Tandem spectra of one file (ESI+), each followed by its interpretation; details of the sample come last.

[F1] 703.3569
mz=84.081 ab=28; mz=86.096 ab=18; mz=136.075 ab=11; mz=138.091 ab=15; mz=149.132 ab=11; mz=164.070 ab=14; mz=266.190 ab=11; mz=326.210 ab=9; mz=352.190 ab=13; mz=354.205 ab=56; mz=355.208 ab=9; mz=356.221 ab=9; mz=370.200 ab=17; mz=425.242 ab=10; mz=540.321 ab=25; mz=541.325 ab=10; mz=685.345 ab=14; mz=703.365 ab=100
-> Neutral losses: H2O to 685.345. Tentative formulas, best first: C40H51N2O9+ 0.53. If right, neutral C40H50N2O9, [M+H]+. Assuming C40H51N2O9+: fragments: 685.345 C40H49N2O8+, 425.242 C25H33N2O4+, 370.200 C22H28NO4+, 356.221 C22H30NO3+, 354.205 C22H28NO3+, 352.190 C22H26NO3+, 326.210 C21H28NO2+, 266.190 C19H24N+, 164.070 C9H10NO2+, 149.132 C11H17+, 138.091 C8H12NO+, 136.075 C8H10NO+, 86.096 C5H12N+, 84.081 C5H10N+. Eluted at 361 s.

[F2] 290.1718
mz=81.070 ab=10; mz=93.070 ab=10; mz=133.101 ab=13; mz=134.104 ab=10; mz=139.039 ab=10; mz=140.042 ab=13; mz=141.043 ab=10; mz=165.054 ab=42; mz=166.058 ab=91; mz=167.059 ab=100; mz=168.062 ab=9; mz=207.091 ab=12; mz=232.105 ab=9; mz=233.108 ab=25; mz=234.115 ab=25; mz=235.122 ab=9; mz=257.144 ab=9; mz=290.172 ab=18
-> Ion formula C15H25NNaO3+; adduct and structure open. This ion alone may not settle the call. Much of the strong signal is not assigned to this ion. Eluted at 321 s.

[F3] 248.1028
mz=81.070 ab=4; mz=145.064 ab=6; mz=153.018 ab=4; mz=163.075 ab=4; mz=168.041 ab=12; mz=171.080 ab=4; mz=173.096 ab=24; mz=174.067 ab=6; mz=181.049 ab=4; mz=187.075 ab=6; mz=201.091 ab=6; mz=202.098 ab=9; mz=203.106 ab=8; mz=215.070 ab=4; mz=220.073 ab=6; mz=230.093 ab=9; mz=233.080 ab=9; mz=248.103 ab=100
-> Neutral losses: H2O to 230.093, C2H4 to 220.073, CH2O2 to 202.098. Low-mass fragments fit 81.070 C6H9+. Eluted at 334 s.

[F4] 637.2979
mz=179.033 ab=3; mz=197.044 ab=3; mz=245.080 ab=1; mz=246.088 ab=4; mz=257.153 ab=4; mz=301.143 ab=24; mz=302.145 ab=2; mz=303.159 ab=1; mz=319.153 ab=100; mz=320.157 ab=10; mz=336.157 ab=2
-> Best ion formula, uncertain: C36H45O10+. This ion alone may not settle the call. Confidence 0.54. Eluted at 338 s.
Peak assignments: 257.153 = C17H21O2+; 301.143 = C18H21O4+; 319.153 = C18H23O5+

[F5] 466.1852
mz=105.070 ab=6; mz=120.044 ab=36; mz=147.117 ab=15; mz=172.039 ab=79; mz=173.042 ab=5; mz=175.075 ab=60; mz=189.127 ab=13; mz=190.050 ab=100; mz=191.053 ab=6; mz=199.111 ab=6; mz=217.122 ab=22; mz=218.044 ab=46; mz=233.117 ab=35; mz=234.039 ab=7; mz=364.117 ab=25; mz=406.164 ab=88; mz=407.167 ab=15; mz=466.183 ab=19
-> Ion C26H28NO7+, likely [M+H]+ of C26H27NO7; structure open. Confidence 0.80. Eluted at 345 s.
Peak assignments: 105.070 = C8H9+; 120.044 = C7H6NO+; 147.117 = C11H15+; 172.039 = C10H6NO2+; 175.075 = C11H11O2+; 189.127 = C13H17O+; 190.050 = C10H8NO3+; 199.111 = C14H15O+; 217.122 = C14H17O2+; 218.044 = C11H8NO4+; 233.117 = C14H17O3+; 234.039 = C11H8NO5+; 364.117 = C21H18NO5+; 406.164 = C24H24NO5+; 466.183 = precursor

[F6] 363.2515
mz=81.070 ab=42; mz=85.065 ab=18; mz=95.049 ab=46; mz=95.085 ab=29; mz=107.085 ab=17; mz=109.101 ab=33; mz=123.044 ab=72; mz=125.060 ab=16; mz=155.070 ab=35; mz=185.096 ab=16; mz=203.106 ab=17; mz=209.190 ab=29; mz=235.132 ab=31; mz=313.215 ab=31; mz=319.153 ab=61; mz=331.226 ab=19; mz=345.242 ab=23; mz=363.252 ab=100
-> Ion C22H35O4+, likely [M+H]+ of C22H34O4; structure open. Likely class: Prenol lipids. Confidence 0.83. Eluted at 351 s.
Peak assignments: 81.070 = C6H9+; 85.065 = C5H9O+; 95.049 = C6H7O+; 95.085 = C7H11+; 107.085 = C8H11+; 109.101 = C8H13+; 123.044 = C7H7O2+; 125.060 = C7H9O2+; 155.070 = C8H11O3+; 185.096 = C13H13O+; 203.106 = C13H15O2+; 209.190 = C14H25O+; 235.132 = C14H19O3+; 313.215 = C21H29O2+; 331.226 = C21H31O3+; 345.242 = C22H33O3+; 363.252 = precursor

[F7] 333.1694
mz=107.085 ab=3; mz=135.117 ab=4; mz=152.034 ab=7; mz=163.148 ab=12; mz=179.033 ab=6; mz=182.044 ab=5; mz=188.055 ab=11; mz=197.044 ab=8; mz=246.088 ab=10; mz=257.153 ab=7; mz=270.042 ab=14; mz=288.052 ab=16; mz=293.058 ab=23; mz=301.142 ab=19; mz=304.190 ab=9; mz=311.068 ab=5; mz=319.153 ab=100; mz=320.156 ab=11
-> Neutral losses: CH4O to 301.142. Low-mass fragments fit 163.148 C12H19+. Tentative formulas, best first: C19H25O5+ 0.17. Eluted at 355 s.

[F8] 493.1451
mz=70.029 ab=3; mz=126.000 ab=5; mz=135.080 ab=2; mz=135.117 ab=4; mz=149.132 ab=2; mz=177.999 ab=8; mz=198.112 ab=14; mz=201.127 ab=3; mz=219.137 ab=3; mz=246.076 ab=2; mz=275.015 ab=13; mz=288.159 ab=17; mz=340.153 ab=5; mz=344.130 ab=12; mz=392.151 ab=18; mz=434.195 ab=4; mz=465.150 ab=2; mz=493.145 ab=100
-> Best ion formula, uncertain: C25H26NaO9+. This ion alone may not settle the call. Eluted at 349 s.

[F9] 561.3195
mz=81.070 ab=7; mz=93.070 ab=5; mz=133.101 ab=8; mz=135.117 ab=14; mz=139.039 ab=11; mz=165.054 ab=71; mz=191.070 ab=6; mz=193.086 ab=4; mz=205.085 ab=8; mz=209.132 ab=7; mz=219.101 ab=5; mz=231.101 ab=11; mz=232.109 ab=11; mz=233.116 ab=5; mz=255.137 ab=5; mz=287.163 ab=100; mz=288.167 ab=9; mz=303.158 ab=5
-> Tentative formulas, best first: C35H45O6+ 0.77. Assuming C35H45O6+: fragment formulas: 303.158 C18H23O4+, 287.163 C18H23O3+, 255.137 C17H19O2+, 233.116 C14H17O3+, 231.101 C14H15O3+, 219.101 C13H15O3+, 209.132 C16H17+, 205.085 C12H13O3+, 193.086 C11H13O3+, 191.070 C11H11O3+, 165.054 C9H9O3+, 139.039 C7H7O3+, 135.117 C10H15+, 133.101 C10H13+, 93.070 C7H9+, 81.070 C6H9+. Eluted at 360 s.

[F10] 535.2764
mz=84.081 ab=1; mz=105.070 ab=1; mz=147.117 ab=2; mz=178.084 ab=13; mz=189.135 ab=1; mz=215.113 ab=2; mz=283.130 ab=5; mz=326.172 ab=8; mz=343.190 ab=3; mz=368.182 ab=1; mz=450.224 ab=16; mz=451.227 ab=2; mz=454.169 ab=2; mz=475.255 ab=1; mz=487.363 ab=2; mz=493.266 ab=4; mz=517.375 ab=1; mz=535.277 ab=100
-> Ion C29H40N2NaO6+, likely [M+Na]+ of C29H40N2O6; structure open. Confidence 0.74. Eluted at 357 s.
Peak assignments: 84.081 = C5H10N+; 105.070 = C8H9+; 147.117 = C11H15+; 178.084 = C8H13NNaO2+; 283.130 = C16H20NaO3+; 326.172 = C18H25NNaO3+; 343.190 = C21H27O4+; 368.182 = C20H27NNaO4+; 450.224 = C25H33NNaO5+; 475.255 = C27H36N2NaO4+; 493.266 = C27H38N2NaO5+; 535.277 = precursor

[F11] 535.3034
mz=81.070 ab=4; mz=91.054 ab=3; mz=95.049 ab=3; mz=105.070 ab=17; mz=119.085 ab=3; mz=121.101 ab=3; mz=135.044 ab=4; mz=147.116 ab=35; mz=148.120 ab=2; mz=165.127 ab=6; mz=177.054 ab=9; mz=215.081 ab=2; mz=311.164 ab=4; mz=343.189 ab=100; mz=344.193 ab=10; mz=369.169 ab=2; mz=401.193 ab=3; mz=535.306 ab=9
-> Low-mass fragments fit 165.127 C11H17O+, 147.116 C11H15+, 105.070 C8H9+. Tentative formulas, best first: C25H47N2O8S+ 0.36. Eluted at 337 s.

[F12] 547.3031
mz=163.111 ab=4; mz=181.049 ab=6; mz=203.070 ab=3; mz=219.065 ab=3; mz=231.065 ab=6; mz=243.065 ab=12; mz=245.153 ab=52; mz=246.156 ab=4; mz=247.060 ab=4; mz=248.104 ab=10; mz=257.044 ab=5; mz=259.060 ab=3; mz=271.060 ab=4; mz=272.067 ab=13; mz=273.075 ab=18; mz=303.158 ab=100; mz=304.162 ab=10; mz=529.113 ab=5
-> Tentative formulas, best first: C34H43O6+ 0.25. Eluted at 343 s.

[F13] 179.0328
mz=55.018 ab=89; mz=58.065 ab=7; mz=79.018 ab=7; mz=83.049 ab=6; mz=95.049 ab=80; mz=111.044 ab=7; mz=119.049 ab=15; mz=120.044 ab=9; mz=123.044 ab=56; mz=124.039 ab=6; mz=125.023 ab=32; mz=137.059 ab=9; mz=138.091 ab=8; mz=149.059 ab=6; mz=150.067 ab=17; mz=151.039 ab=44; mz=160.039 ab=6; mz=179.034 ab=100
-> Ion C9H7O4+, likely [M+H]+ of C9H6O4; structure open. Confidence 0.74. Eluted at 338 s.
Peak assignments: 55.018 = C3H3O+; 79.018 = C5H3O+; 95.049 = C6H7O+; 123.044 = C7H7O2+; 125.023 = C6H5O3+; 151.039 = C8H7O3+; 179.034 = precursor

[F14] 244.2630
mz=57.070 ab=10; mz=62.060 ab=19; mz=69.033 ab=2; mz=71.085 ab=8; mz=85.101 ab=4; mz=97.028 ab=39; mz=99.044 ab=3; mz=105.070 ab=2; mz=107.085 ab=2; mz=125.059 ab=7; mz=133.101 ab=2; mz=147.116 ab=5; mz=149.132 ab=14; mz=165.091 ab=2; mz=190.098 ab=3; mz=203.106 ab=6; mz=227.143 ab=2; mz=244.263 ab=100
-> Ion formula C15H34NO+; adduct and structure open. Eluted at 328 s.

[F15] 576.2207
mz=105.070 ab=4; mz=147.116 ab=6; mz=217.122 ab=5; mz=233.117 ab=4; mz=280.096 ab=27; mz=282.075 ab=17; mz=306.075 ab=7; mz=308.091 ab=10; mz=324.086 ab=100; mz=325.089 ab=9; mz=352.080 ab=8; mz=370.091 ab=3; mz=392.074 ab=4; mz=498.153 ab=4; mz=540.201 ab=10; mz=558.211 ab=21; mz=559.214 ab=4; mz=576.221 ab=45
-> Ion C32H34NO9+, likely [M+H]+ of C32H33NO9; structure open. Confidence 0.75. Eluted at 322 s.
Peak assignments: 105.070 = C8H9+; 147.116 = C11H15+; 217.122 = C14H17O2+; 233.117 = C14H17O3+; 280.096 = C17H14NO3+; 282.075 = C16H12NO4+; 306.075 = C18H12NO4+; 308.091 = C18H14NO4+; 324.086 = C18H14NO5+; 352.080 = C19H14NO6+; 392.074 = C21H14NO7+; 540.201 = C32H30NO7+; 558.211 = C32H32NO8+; 576.221 = precursor

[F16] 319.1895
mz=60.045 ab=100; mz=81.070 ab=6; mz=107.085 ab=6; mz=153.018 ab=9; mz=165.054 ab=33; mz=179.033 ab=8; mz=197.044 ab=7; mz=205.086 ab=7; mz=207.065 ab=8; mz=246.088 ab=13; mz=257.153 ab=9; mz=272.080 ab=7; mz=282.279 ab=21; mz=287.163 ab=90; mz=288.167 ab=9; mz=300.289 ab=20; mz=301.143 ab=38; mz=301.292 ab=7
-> Ion formula C19H27O4+; adduct and structure open. A better scan would help confirm this. Eluted at 358 s.

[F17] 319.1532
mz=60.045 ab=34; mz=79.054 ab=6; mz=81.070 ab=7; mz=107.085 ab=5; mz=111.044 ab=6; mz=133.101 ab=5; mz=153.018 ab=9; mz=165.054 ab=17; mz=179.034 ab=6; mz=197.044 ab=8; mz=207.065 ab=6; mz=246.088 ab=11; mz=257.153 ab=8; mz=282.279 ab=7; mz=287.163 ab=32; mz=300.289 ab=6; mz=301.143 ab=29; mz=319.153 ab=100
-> Best ion formula, uncertain: C18H23O5+. Confidence 0.59. Eluted at 360 s.
Peak assignments: 79.054 = C6H7+; 81.070 = C6H9+; 107.085 = C8H11+; 111.044 = C6H7O2+; 133.101 = C10H13+; 153.018 = C7H5O4+; 165.054 = C9H9O3+; 179.034 = C9H7O4+; 197.044 = C9H9O5+; 207.065 = C11H11O4+; 246.088 = C14H14O4+•; 257.153 = C17H21O2+; 301.143 = C18H21O4+; 319.153 = precursor

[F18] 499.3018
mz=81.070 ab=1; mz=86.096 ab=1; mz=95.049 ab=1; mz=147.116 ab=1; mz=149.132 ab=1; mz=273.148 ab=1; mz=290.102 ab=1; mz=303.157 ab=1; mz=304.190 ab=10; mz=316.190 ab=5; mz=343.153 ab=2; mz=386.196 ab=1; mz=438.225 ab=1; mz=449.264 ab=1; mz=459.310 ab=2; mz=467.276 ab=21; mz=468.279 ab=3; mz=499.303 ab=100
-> Best ion formula, uncertain: C28H44NaO6+. Confidence 0.60. Eluted at 353 s.
Peak assignments: 95.049 = C6H7O+; 147.116 = C11H15+; 273.148 = C17H21O3+; 303.157 = C16H24NaO4+; 459.310 = C28H43O5+; 467.276 = C27H40NaO5+; 499.303 = precursor

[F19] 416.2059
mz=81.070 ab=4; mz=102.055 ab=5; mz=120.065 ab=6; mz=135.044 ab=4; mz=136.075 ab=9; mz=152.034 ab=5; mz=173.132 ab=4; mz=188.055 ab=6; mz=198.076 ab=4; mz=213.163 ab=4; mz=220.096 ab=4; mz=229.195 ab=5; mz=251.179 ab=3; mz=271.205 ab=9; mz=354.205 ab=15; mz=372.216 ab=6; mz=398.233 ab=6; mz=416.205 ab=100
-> Ion C23H30NO6+, likely [M+H]+ of C23H29NO6; structure open. Confidence 0.73. Eluted at 322 s.
Peak assignments: 81.070 = C6H9+; 102.055 = C4H8NO2+; 120.065 = C4H10NO3+; 135.044 = C8H7O2+; 136.075 = C8H10NO+; 152.034 = C7H6NO3+; 173.132 = C13H17+; 188.055 = C7H10NO5+; 198.076 = C9H12NO4+; 213.163 = C16H21+; 220.096 = C12H14NO3+; 229.195 = C17H25+; 251.179 = C19H23+; 271.205 = C19H27O+; 354.205 = C22H28NO3+; 372.216 = C22H30NO4+; 416.205 = precursor

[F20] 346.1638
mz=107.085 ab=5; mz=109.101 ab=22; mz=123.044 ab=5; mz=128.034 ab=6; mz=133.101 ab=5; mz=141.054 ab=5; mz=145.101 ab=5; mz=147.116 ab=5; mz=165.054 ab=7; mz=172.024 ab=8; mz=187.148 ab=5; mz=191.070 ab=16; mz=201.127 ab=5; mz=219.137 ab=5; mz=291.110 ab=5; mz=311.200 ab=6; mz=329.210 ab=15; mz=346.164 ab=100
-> Best ion formula, uncertain: C19H24NO5+. This spectrum alone may not be enough to confirm it. Confidence 0.72. Eluted at 321 s.
Peak assignments: 107.085 = C8H11+; 109.101 = C8H13+; 123.044 = C7H7O2+; 133.101 = C10H13+; 141.054 = C7H9O3+; 145.101 = C11H13+; 147.116 = C11H15+; 165.054 = C9H9O3+; 172.024 = C6H6NO5+; 187.148 = C14H19+; 191.070 = C11H11O3+; 201.127 = C14H17O+; 219.137 = C14H19O2+; 291.110 = C15H17NO5+•; 346.164 = precursor

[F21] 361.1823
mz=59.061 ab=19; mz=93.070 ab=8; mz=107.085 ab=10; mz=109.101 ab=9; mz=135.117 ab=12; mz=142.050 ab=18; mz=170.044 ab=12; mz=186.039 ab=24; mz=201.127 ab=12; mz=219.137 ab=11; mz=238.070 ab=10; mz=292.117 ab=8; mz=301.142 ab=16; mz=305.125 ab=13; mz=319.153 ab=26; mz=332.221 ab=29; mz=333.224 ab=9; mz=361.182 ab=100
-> Low-mass fragments fit 170.044 C7H8NO4+, 142.050 C6H8NO3+, 135.117 C10H15+, 109.101 C8H13+, 107.085 C8H11+, 93.070 C7H9+, 59.061 C2H7N2+. Eluted at 337 s.

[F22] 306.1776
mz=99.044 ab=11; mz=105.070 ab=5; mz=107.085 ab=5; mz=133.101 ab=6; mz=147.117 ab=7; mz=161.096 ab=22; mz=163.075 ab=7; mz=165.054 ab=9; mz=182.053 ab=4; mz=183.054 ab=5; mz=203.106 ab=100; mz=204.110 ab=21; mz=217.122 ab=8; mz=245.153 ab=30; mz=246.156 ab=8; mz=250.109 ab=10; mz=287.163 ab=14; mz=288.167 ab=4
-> Best ion formula, uncertain: C18H25O4+. The selected precursor is its M+1 isotope peak. Confidence 0.64. Eluted at 332 s.

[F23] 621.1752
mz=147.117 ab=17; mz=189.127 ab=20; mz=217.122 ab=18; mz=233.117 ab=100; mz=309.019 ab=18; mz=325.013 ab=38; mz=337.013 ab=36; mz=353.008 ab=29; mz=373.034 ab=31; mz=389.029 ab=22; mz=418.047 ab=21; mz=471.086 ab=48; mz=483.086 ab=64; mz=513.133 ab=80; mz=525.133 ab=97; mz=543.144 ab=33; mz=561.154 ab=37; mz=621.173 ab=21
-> Neutral losses: C2H4O2 to 561.154. Tentative formulas, best first: C24H33N2O17+ 0.53. Assuming C24H33N2O17+: assigned ions: 561.154 C22H29N2O15+, 543.144 C22H27N2O14+, 525.133 C22H25N2O13+, 513.133 C21H25N2O13+, 471.086 C18H19N2O13+, 418.047 C11H16NO16+, 389.029 C9H13N2O15+, 373.034 C9H13N2O14+, 353.008 C9H9N2O13+, 233.117 C14H17O3+, 217.122 C14H17O2+, 189.127 C13H17O+, 147.117 C11H15+. Eluted at 328 s.

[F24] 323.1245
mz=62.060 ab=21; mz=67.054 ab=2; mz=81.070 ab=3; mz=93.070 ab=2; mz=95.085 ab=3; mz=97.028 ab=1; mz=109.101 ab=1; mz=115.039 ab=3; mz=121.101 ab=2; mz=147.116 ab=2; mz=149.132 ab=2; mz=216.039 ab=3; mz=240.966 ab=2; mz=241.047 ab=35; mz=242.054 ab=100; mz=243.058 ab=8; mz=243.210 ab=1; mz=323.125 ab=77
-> Ion C18H20NaO4+, likely [M+Na]+ of C18H20O4; structure open. Confidence 0.90. Eluted at 354 s.
Peak assignments: 241.047 = C12H10NaO4+; 242.054 = C12H11NaO4+•; 323.125 = precursor

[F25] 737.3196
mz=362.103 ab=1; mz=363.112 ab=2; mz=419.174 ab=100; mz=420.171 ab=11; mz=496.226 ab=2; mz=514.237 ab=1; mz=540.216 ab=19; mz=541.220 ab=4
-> Tentative formulas, best first: C46H45N2O7+ 0.17. Eluted at 338 s.

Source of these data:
Sample origin: Alternaria
Instrument: Q Exactive
Material: fungal culture extract
Method: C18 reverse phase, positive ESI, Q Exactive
Extract: ethyl acetate
Time: 3 weeks
Dataset: Chemical and Genetic Fungal Diversity
Keywords: LCMS, ALTERNARIA
